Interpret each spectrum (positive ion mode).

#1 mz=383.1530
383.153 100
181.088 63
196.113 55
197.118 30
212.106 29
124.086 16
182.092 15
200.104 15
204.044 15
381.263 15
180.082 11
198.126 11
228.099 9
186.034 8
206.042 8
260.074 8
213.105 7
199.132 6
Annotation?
Best ion formula, uncertain: C20H23N4O2S+. Class: Benzene and substituted derivatives. Estimated probability 0.78. Observed at 8.3 min.

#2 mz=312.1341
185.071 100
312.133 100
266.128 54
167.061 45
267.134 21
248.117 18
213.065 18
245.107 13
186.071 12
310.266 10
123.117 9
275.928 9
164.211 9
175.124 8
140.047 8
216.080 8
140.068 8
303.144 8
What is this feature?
Mass differences fit CH2O2 to 266.128, CH2O2 + H2O to 248.117. Tentatively CC(C)C(NC(=O)c1cc2c(cn1)[nH]c1ccccc12)C(=O)O (C17H17N3O3, [M+H]+). Estimated probability 0.50. Observed at 7.9 min.
Possible structures for C17H17N3O3 [M+H]+ (probability): 0.50 CC(C)C(NC(=O)c1cc2c(cn1)[nH]c1ccccc12)C(=O)O | 0.05 CC(C)C(NC(=O)c1nccc2c1[nH]c1ccccc12)C(=O)O (in silico) | 0.45 not listed

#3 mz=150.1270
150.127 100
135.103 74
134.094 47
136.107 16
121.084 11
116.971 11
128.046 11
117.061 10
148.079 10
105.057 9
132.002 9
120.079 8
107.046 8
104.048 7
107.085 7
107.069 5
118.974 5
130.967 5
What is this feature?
Formula candidates: C10H16N+ (score 0.43, explains 40%). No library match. Observed at 5.2 min.

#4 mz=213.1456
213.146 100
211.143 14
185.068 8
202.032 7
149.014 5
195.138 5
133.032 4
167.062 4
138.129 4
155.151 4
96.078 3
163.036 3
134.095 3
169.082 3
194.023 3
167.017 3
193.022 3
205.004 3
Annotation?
Small ions: 138.129 C9H16N+. Formula: undetermined. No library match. Observed at 5.8 min.

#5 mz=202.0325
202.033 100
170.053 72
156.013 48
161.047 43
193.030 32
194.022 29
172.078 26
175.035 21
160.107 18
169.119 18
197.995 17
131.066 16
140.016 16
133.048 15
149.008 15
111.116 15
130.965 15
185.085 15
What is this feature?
Formula: undetermined. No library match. Observed at 5.3 min.

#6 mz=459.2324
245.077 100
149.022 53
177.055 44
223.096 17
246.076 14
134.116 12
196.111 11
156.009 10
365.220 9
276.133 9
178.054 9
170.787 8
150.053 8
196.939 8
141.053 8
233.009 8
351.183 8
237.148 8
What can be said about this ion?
Small ions: 134.116 C6H16NO2+. Formula candidates: C25H35N2O4S+ (score 0.09, explains 92%). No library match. Observed at 7.4 min.

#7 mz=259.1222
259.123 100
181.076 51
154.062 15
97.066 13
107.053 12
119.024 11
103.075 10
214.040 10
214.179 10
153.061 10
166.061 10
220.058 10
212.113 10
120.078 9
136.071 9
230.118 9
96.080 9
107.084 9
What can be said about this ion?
Mass differences fit C6H6 to 181.076, C6H10O5 to 97.066. Small ions: 97.066 C6H9O+. Formula: undetermined. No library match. Observed at 5.5 min.

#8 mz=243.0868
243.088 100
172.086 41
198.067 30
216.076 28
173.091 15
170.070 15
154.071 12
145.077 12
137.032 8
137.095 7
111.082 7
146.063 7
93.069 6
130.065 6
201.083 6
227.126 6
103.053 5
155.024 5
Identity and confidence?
Mass differences fit HCN to 216.076. Tentatively lumichrome, Cc1cc2nc3[nH]c(=O)[nH]c(=O)c3nc2cc1C (C12H10N4O2, [M+H]+). Observed at 4.9 min.

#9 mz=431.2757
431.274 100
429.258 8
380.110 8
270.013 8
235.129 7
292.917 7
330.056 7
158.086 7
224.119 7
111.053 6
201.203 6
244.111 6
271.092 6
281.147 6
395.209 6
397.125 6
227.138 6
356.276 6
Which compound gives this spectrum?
Best ion formula, uncertain: C24H40NaO5+. This ion alone may not settle the call. Observed at 7.5 min.

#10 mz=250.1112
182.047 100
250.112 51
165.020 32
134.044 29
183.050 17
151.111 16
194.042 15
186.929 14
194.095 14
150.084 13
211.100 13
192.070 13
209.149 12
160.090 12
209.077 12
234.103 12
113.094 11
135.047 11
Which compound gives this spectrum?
Mass differences fit C5H8 to 182.047. Formula candidates: C10H20NO4S+ (score 0.53, explains 64%). If right, neutral C10H19NO4S, [M+H]+. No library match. Observed at 6.2 min.

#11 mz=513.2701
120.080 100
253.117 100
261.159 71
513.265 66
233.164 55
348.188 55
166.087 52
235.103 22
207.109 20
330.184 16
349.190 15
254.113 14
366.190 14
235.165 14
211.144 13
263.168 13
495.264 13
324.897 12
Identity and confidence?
Best ion formula, uncertain: C27H37N4O6+. Estimated probability 0.54. Observed at 5.3 min.

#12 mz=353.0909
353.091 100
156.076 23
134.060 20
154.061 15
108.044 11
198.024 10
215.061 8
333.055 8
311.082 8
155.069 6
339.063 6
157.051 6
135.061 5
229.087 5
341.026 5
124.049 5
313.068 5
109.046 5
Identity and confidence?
[M+H]+ of C14H16N4O5S; a weak lead is COc1cc(NS(=O)(=O)c2ccc(NC(C)=O)cc2)nc(OC)n1 or something close to it. Class: Benzene and substituted derivatives. Estimated probability 0.52. Observed at 5.5 min.
Possible structures (probability): 0.31 COc1cc(NS(=O)(=O)c2ccc(NC(C)=O)cc2)nc(OC)n1 as [M+H]+ | 0.24 N4-Acetylsulfadimethoxine, COc1cc(OC)nc(NS(=O)(=O)c2ccc(NC(C)=O)cc2)n1 as [M+H]+ | 0.06 sulfanitran, CC(=O)Nc1ccc(S(=O)(=O)Nc2ccc([N+](=O)[O-])cc2)cc1 as [M+NH4]+ | 0.04 N4-Acetylsulfadoxine, COc1ncnc(NS(=O)(=O)c2ccc(NC(C)=O)cc2)c1OC as [M+H]+ | 0.03 COc1cc(NS(=O)(=O)c2ccc(NC(C)=O)cc2)nc(CO)n1 as [M+H]+ (in silico) | 0.32 not listed

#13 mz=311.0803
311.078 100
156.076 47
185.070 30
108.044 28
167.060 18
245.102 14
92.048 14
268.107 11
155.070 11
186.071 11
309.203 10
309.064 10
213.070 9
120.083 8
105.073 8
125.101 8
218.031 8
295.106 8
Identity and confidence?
Tentatively Sulfadimethoxine, COc1cc(NS(=O)(=O)c2ccc(N)cc2)nc(OC)n1 (C12H14N4O4S, [M+H]+). Class: Benzene and substituted derivatives. Estimated probability 0.62. Observed at 6.4 min.
Possible structures for C12H14N4O4S [M+H]+ (probability): 0.62 Sulfadimethoxine, COc1cc(NS(=O)(=O)c2ccc(N)cc2)nc(OC)n1 | 0.10 Sulfadoxine, COc1ncnc(NS(=O)(=O)c2ccc(N)cc2)c1OC | 0.06 sulphamoprine, COc1cc(OC)nc(NS(=O)(=O)c2ccc(N)cc2)n1 | 0.22 not listed

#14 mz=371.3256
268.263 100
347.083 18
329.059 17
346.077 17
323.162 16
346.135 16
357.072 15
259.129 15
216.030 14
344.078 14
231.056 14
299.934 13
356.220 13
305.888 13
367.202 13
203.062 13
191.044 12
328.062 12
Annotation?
Formula candidates: C21H43N2O3+ (score 0.26, explains 25%). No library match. Observed at 8.5 min.

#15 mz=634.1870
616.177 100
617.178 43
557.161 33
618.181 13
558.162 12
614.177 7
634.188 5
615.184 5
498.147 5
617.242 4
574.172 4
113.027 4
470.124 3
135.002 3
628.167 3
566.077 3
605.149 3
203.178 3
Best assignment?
Mass differences fit H2O to 616.177. Formula: undetermined. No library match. Observed at 8.8 min.

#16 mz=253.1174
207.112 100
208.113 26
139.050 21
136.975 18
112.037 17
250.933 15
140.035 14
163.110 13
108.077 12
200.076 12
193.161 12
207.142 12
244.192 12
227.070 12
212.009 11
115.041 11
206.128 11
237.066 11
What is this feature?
Mass differences fit CH2O2 to 207.112. Formula candidates: C12H17N2O4+ (score 0.16, explains 37%). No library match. Observed at 6.8 min.

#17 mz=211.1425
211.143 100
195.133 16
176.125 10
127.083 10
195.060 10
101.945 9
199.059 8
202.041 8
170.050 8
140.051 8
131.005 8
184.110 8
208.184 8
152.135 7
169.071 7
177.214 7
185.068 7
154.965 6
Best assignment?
Best ion formula, uncertain: C11H19N2O2+. This scan alone may not settle the call. Observed at 5.7 min.

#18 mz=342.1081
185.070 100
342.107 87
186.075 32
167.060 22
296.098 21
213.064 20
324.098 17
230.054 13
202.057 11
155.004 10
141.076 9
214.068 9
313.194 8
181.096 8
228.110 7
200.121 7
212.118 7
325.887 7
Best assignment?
Mass differences fit H2O to 324.098, CH2O2 to 296.098, C5H7NO3 to 213.064. Formula: undetermined. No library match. Observed at 6.2 min.

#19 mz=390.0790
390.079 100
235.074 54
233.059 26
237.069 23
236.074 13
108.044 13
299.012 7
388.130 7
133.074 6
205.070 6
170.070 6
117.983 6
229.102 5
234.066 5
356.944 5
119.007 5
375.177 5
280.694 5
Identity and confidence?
Mass differences fit C3H9NO2 to 299.012. Formula candidates: C17H16N3O6S+ (score 0.08, explains 80%). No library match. Observed at 8.0 min.

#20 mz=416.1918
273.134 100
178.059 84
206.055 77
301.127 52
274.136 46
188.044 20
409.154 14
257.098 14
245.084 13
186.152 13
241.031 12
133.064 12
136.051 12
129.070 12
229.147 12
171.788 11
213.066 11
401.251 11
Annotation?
Formula: undetermined. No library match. Observed at 5.7 min.

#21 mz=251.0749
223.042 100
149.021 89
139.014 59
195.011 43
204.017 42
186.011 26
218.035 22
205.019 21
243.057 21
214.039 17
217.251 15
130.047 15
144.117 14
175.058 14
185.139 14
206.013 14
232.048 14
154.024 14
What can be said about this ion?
Mass differences fit C2H4 to 223.042, C4H8 to 195.011. Formula: undetermined. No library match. Observed at 7.3 min.

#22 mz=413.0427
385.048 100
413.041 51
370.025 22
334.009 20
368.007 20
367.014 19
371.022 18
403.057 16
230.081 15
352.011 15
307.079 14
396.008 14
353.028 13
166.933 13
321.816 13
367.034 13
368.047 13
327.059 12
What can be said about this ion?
Mass differences fit CO to 385.048, CH2O2 to 367.034. Formula: undetermined. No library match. Observed at 5.4 min.

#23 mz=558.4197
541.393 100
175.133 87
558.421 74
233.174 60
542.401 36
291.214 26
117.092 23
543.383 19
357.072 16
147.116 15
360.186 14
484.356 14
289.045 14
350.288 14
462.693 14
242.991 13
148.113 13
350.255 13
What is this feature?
Mass differences fit NH3 to 541.393. Formula: undetermined. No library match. Observed at 7.2 min.

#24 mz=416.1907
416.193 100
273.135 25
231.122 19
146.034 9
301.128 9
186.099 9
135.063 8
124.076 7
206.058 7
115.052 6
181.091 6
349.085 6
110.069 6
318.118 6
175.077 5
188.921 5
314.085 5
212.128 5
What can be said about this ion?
Formula: undetermined. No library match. Observed at 6.0 min.

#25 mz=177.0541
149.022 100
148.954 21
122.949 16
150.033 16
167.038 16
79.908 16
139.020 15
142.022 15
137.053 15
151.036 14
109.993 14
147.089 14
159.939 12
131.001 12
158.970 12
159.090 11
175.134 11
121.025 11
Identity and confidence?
Mass differences fit C2H4 to 149.022. Formula candidates: C10H9O3+ (score 0.10, explains 12%). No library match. Observed at 7.8 min.

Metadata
Source given for the study: mixed oral bacterial isolates
Mass spectrometer: maXis
Material: biofilm extract
Data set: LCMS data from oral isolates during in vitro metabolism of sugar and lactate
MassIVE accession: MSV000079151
